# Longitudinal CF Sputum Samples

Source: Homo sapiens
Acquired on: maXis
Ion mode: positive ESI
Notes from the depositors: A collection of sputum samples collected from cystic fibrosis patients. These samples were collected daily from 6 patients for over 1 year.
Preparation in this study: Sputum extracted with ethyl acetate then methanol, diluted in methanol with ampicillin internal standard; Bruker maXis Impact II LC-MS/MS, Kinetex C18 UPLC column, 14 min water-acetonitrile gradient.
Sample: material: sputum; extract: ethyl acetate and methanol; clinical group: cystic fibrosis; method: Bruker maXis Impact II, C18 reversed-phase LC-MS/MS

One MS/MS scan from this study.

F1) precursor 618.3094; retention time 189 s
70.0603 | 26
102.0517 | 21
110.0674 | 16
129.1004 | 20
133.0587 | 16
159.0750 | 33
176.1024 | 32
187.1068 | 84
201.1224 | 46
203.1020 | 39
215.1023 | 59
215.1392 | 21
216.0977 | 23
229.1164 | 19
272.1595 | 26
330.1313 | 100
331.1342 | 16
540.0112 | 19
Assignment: By mass alone: 159.0750 C6H11N2O3+.
